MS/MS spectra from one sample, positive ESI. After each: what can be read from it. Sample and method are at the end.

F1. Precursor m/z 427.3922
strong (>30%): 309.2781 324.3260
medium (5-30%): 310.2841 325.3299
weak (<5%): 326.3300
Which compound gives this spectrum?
[M+H]+ of C25H50N2O3; a weak lead is carboxymethyl-dimethyl-[3-(octadecanoylamino)propyl]azanium, CCCCCCCCCCCCCCCCCC(=O)NCCC[N+](C)(C)CC(=O)[O-] or something close to it. Confidence 0.67. Eluted at 8.3 min.
Candidates for C25H50N2O3 [M+H]+, with the chance of each: carboxymethyl-dimethyl-[3-(octadecanoylamino)propyl]azanium, CCCCCCCCCCCCCCCCCC(=O)NCCC[N+](C)(C)CC(=O)[O-] (0.67); CC(C)CCCCCCCCCCCCCCC(=O)NCCC[N+](C)(C)CC(=O)[O-] (0.06); other (0.27)

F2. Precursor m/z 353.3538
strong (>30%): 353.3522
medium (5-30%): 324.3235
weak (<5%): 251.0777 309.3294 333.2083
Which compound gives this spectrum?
Ion formula probably C22H45N2O+. Confidence 0.84. Eluted at 8.3 min.

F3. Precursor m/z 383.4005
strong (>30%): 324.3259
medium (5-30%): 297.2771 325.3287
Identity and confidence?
Mass differences fit C3H9N to 324.3259. [M]+ of C24H51N2O; a weak lead is trimethyl-[3-(octadecanoylamino)propyl]azanium, CCCCCCCCCCCCCCCCCC(=O)NCCC[N+](C)(C)C or something close to it. Confidence 0.51. Eluted at 8.4 min.
Candidates for C24H51N2O [M]+, with the chance of each: trimethyl-[3-(octadecanoylamino)propyl]azanium, CCCCCCCCCCCCCCCCCC(=O)NCCC[N+](C)(C)C (0.42); trimethyl-[2-[methyl(octadecanoyl)amino]ethyl]azanium, CCCCCCCCCCCCCCCCCC(=O)N(C)CC[N+](C)(C)C (0.04); other (0.54)

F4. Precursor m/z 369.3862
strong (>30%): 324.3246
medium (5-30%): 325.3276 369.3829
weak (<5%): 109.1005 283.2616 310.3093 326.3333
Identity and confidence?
[M+H]+ of C23H48N2O; probably Stearamidopropyl dimethylamine, CCCCCCCCCCCCCCCCCC(=O)NCCCN(C)C or a near isomer. Confidence 0.80. Eluted at 8.4 min.
Candidates for C23H48N2O [M+H]+, with the chance of each: Stearamidopropyl dimethylamine, CCCCCCCCCCCCCCCCCC(=O)NCCCN(C)C (0.80); other (0.20)

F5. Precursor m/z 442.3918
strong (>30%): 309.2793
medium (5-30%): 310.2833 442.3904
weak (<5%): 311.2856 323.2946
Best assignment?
Candidate ion formulas, none certain: C26H52NO4+ (87% of fragment height). Eluted at 8.6 min.

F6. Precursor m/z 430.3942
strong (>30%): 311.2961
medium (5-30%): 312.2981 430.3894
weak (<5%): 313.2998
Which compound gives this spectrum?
[M]+ of C25H52NO4; a weak lead is bis(2-hydroxyethyl)-methyl-(2-octadecanoyloxyethyl)azanium, CCCCCCCCCCCCCCCCCC(=O)OCC[N+](C)(CCO)CCO or something close to it. Confidence 0.62. Eluted at 8.6 min.
Candidates, with the chance of each: bis(2-hydroxyethyl)-methyl-(2-octadecanoyloxyethyl)azanium, CCCCCCCCCCCCCCCCCC(=O)OCC[N+](C)(CCO)CCO as [M]+ (0.62); 2-(2-prop-2-enoxyethoxy)ethyl octadecanoate, C=CCOCCOCCOC(=O)CCCCCCCCCCCCCCCCC as [M+NH4]+ (0.04); 2-[2-[2-(methylamino)ethoxy]ethoxy]ethyl octadecanoate, CCCCCCCCCCCCCCCCCC(=O)OCCOCCOCCNC as [M+H]+ (0.03); other (0.31)

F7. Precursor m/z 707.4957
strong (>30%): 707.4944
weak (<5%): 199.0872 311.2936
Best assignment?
Ion C35H72NaO12+, likely [M+Na]+ of C35H72O12; structure open. This ion alone may not settle the call. Confidence 0.74. Eluted at 8.8 min.

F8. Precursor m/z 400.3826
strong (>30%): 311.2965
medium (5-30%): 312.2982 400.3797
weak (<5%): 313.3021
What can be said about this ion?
[M]+ of C24H50NO3; a weak lead is 2-hydroxyethyl-dimethyl-(2-octadecanoyloxyethyl)azanium, CCCCCCCCCCCCCCCCCC(=O)OCC[N+](C)(C)CCO or something close to it. Confidence 0.59. Eluted at 8.9 min.
Candidates for C24H50NO3 [M]+, with the chance of each: 2-hydroxyethyl-dimethyl-(2-octadecanoyloxyethyl)azanium, CCCCCCCCCCCCCCCCCC(=O)OCC[N+](C)(C)CCO (0.59); other (0.41)

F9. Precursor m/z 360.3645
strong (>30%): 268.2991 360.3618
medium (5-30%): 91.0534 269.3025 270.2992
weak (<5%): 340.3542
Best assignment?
[M]+ of C25H46N; probably Cetalkonium, CCCCCCCCCCCCCCCC[N+](C)(C)Cc1ccccc1 or a near isomer. Confidence 0.83. Eluted at 8.9 min.
Candidates for C25H46N [M]+, with the chance of each: Cetalkonium, CCCCCCCCCCCCCCCC[N+](C)(C)Cc1ccccc1 (0.83); other (0.17)

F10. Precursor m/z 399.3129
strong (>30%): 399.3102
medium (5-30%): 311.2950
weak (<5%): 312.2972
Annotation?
[M+Na]+ of C21H44O5; a weak lead is 2-[2-[2-(2-tridecan-7-yloxyethoxy)ethoxy]ethoxy]ethanol, CCCCCCC(CCCCCC)OCCOCCOCCOCCO or something close to it. This ion alone may not settle the call. Confidence 0.51. Eluted at 9.0 min.

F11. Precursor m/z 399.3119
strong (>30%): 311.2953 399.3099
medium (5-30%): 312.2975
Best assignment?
Ion C21H44NaO5+, likely [M+Na]+ of C21H44O5; structure open. This ion alone may not settle the call. Confidence 0.77. Eluted at 9.0 min.

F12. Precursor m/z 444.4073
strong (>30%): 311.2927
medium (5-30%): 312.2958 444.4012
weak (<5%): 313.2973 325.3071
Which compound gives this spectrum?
Ion formula probably C26H54NO4+. Confidence 0.68. Eluted at 9.2 min.
Candidates for C26H54NO4 [M]+, with the chance of each: CCCCCCCCCCCCCCCCCC(=O)OCC[N+](C)(C)CCOCCO (in silico) (0.11); other (0.89)

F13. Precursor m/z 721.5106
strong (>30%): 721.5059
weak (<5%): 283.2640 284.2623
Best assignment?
Ion C36H74NaO12+, likely [M+Na]+ of C36H74O12; structure open. This ion alone may not settle the call. Confidence 0.77. Eluted at 9.2 min.

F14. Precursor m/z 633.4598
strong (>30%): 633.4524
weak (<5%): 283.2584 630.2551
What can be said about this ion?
Composition C32H66NaO10+; not identified further. This ion alone may not settle the call. Eluted at 9.3 min.

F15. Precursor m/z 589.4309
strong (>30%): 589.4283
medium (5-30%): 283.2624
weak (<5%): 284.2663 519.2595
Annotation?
Ion formula probably C32H61O9+. Confidence 0.81. Eluted at 9.4 min.
Candidates for C32H60O9 [M+H]+, with the chance of each: C=C(C)C(=O)OCCOCCOCCOCCOCCOCCOC(=O)CCCCCCCCCCCCCCC (0.24); other (0.76)

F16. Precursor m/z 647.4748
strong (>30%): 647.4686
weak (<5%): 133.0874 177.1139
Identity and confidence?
Ion C33H68NaO10+, likely [M+Na]+ of C33H68O10; structure open. This ion alone may not settle the call. Confidence 0.80. Eluted at 9.7 min.

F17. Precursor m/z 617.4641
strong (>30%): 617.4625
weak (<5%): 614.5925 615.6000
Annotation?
Ion formula probably C32H66NaO9+. This ion alone may not settle the call. Eluted at 10.3 min.

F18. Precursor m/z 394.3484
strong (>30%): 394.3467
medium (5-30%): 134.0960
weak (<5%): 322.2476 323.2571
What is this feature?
Likely DODPA, CC(C)(C)CC(C)(C)c1ccc(Nc2ccc(C(C)(C)CC(C)(C)C)cc2)cc1 (C28H43N, [M+H]+). Confidence 0.71. Eluted at 11.8 min.
Candidates for C28H43N [M+H]+, with the chance of each: DODPA, CC(C)(C)CC(C)(C)c1ccc(Nc2ccc(C(C)(C)CC(C)(C)C)cc2)cc1 (0.71); CCCCCC(C)(C)c1ccc(Nc2ccc(C(C)(C)CCCCC)cc2)cc1 (0.12); CCC(C)(C)C(C)(C)c1ccc(Nc2ccc(C(C)(C)C(C)(C)CC)cc2)cc1 (0.04); other (0.13)

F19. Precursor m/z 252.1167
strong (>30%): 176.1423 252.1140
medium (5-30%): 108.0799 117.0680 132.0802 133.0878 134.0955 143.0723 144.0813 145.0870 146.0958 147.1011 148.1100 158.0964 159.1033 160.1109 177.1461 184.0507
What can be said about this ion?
Candidate ion formulas, none certain: C12H18N3OS+ (76% of fragment height). Eluted at 14.2 min.

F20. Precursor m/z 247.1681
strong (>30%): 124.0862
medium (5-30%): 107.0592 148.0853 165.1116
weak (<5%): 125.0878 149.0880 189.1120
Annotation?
Ion formula probably C12H19N6+. Confidence 0.74. Eluted at 14.2 min.

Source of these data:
Species named by the depositors: Homo sapiens
MS platform: maXis
Sample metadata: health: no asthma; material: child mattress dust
Title: Mattress Dust
MassIVE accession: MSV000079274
